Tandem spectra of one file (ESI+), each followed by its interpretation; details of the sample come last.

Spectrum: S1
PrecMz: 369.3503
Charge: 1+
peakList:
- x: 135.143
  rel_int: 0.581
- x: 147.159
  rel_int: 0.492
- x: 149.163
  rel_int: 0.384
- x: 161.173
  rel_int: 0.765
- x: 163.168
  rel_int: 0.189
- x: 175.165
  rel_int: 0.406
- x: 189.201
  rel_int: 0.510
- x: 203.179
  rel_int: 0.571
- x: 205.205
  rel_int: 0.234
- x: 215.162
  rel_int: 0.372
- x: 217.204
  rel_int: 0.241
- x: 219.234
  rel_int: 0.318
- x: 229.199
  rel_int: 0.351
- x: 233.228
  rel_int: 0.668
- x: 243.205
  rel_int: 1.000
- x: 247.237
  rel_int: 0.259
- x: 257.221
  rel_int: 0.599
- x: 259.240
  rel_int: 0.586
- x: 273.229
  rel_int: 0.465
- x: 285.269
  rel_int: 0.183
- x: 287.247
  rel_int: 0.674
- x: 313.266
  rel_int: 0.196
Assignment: Tentative composition C27H45+. A better scan would help confirm this. Some main peaks are unassigned, so the spectrum may be mixed. RT 29.0 min.

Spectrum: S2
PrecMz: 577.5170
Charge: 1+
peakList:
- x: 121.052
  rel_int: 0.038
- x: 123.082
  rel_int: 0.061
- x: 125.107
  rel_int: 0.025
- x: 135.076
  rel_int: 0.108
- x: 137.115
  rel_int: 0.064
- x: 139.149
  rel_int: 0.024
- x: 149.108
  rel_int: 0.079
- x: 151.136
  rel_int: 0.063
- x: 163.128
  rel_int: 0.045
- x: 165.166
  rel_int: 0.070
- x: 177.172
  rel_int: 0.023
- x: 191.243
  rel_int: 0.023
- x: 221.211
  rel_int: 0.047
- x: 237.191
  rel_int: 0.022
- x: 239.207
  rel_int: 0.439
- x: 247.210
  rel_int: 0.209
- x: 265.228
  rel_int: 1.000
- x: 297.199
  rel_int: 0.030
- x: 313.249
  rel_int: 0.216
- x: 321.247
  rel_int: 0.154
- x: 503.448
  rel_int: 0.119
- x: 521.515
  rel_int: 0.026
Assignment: Ion formula C37H69O4+; adduct and structure open. A better scan would help confirm this. Some main peaks are unassigned, so the spectrum may be mixed. RT 28.6 min.

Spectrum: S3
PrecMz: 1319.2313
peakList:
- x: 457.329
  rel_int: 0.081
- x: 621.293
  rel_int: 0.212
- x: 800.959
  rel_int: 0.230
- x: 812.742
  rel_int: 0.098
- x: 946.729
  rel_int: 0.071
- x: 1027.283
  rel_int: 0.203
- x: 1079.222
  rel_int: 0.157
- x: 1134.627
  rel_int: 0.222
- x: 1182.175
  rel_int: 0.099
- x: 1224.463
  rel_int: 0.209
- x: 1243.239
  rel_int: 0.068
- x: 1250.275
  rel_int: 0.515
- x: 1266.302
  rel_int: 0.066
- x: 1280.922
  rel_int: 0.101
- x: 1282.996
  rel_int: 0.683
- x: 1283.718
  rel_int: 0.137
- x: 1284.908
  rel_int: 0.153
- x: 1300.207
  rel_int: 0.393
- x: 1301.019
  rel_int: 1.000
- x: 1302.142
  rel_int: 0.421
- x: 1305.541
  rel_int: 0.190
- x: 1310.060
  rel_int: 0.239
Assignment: Tentative composition C90H160NO4+. This ion alone may not settle the call. RT 29.0 min.

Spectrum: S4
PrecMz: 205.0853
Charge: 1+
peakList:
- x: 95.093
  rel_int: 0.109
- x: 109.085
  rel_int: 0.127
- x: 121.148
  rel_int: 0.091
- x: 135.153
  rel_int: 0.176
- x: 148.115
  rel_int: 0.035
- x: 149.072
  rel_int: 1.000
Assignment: Ion formula C12H13O3+; adduct and structure open. A better scan would help confirm this. Some main peaks are unassigned, so the spectrum may be mixed. RT 29.0 min.

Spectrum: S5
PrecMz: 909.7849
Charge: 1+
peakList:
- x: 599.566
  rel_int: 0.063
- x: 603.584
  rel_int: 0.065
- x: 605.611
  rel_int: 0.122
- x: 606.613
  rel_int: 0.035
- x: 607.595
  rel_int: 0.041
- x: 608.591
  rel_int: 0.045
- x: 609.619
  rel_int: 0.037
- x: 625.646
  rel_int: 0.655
  ann: "C41H85O3+"
- x: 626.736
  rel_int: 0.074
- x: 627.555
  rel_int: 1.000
  ann: "C38H75O6+"
- x: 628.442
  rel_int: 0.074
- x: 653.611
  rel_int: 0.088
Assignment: Ion C57H106NaO6+, likely [M+Na]+ of C57H106O6; structure open. Class: Glycerolipids. A better scan would help confirm this. (p = 0.89). RT 28.5 min.

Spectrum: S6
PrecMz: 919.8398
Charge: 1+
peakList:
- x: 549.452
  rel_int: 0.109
  ann: "C34H61O5+"
- x: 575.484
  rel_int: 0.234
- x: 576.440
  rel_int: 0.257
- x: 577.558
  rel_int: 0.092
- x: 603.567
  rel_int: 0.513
  ann: "C35H75N2O5+"
- x: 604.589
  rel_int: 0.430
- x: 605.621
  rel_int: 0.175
  ann: "C41H81O2+"
- x: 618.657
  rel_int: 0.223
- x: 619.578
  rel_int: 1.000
  ann: "C39H75N2O3+"
- x: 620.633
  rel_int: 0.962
  ann: "C41H82NO2+"
- x: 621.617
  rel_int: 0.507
  ann: "C41H81O3+"
- x: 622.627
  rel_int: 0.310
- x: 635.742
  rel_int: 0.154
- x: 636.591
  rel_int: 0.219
  ann: "C40H78NO4+"
- x: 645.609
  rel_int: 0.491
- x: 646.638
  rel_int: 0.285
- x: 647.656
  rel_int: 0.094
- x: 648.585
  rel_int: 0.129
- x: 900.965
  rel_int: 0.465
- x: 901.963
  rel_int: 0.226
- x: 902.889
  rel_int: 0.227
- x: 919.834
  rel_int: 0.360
  ann: "C57H111N2O6+ (precursor)"
Assignment: Tentative composition C57H111N2O6+. A better scan would help confirm this. (p = 0.78). RT 28.5 min.

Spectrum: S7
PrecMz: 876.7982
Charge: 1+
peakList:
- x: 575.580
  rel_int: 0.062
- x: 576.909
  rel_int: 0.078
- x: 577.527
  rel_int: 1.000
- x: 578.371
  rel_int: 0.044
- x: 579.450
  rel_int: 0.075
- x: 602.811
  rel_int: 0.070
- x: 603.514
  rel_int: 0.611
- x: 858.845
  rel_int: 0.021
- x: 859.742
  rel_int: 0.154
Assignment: Tentative composition C55H106NO6+. RT 28.9 min.

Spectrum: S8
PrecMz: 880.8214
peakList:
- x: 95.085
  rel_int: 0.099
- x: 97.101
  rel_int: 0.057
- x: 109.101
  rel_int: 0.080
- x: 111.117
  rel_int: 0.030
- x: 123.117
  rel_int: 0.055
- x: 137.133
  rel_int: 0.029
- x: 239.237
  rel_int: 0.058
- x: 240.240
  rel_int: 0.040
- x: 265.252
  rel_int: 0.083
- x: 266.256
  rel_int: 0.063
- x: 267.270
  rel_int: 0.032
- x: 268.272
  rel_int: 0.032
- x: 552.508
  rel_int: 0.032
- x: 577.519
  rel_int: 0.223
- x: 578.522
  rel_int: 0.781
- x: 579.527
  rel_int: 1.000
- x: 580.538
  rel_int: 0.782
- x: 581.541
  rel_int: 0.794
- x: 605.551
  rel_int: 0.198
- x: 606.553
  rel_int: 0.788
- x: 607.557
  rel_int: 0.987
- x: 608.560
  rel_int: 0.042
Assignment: Ion formula C55H108NO6+; adduct and structure open. What was isolated is the M+2 isotope of that ion. RT 28.5 min.

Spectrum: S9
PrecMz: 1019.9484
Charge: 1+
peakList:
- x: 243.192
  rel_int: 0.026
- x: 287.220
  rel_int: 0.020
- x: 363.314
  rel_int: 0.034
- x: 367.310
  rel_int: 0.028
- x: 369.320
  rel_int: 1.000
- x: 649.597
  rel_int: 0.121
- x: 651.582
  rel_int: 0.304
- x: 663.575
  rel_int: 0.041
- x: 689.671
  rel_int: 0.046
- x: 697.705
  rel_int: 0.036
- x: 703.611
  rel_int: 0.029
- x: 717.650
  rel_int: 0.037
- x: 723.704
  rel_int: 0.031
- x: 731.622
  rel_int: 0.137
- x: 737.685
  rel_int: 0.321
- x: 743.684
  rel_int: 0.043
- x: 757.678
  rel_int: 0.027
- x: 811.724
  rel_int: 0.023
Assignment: Tentative composition C72H123O2+. A better scan would help confirm this. Some main peaks are unassigned, so the spectrum may be mixed. RT 29.0 min.

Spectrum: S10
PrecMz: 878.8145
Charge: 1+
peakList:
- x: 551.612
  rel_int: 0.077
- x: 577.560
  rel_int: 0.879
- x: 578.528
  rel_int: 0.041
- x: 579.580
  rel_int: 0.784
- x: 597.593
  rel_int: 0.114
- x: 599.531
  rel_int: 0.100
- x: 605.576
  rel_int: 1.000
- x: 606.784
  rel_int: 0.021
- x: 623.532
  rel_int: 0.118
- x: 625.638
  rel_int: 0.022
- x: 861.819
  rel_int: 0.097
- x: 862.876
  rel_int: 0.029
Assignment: Tentative composition C55H108NO6+. RT 28.5 min.

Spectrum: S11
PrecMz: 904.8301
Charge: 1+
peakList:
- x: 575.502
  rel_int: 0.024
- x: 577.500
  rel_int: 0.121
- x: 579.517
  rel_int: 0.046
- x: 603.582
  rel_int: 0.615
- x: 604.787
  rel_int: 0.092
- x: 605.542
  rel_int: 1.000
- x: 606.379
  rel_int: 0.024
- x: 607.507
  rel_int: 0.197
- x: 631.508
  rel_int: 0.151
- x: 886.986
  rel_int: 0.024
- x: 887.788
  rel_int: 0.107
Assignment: Tentative composition C57H110NO6+. RT 28.8 min.

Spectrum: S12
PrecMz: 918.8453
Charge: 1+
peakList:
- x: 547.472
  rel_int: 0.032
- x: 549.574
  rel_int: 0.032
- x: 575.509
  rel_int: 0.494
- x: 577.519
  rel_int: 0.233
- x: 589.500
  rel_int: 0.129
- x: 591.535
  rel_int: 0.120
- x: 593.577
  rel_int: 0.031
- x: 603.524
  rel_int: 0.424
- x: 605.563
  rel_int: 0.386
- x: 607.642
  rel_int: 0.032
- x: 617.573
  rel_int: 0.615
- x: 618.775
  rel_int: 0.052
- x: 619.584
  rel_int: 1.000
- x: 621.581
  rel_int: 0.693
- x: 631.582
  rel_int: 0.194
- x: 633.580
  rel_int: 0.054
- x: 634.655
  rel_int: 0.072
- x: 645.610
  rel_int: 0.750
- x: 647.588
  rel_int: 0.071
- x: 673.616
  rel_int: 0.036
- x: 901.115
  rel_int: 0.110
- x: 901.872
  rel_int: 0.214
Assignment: Tentative composition C58H112NO6+. RT 28.9 min.

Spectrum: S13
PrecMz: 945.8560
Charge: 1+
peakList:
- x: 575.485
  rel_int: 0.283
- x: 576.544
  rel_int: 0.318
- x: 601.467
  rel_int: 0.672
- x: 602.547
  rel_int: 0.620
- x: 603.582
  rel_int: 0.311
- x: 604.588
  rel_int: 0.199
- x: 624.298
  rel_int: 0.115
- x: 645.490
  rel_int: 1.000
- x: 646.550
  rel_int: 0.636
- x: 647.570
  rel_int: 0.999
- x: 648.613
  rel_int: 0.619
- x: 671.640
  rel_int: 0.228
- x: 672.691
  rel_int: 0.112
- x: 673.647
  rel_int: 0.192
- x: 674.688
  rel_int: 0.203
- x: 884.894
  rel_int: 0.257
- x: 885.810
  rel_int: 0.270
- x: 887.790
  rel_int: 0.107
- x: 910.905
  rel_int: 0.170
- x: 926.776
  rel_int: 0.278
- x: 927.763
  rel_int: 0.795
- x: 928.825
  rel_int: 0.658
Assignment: Tentative composition C59H113N2O6+. This ion alone may not settle the call. RT 28.5 min.

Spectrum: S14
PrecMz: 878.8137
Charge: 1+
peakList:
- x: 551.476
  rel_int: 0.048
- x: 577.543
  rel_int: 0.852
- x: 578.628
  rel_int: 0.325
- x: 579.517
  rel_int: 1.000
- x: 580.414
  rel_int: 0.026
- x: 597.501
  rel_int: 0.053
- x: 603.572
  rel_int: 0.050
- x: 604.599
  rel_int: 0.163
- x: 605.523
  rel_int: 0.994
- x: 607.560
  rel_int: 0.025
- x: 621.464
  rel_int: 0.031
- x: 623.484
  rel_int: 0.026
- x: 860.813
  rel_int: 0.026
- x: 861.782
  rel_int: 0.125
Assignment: Tentative composition C55H108NO6+. RT 28.8 min.

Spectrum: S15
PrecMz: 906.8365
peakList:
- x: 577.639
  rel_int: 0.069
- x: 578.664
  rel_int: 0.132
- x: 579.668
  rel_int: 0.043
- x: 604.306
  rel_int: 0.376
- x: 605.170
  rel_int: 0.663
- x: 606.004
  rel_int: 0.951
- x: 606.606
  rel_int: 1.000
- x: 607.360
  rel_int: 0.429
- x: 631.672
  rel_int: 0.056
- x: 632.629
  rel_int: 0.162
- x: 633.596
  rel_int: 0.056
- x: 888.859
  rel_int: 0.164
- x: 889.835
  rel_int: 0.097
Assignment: Tentative composition C57H110NO6+. What was isolated is the M+2 isotope of that ion. RT 28.5 min.

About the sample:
Species: Homo sapiens
Sample: material: plasma; method: LC-MS positive mode, Orbitrap Velos, CSH column; extract: modified Folch chloroform/methanol
Data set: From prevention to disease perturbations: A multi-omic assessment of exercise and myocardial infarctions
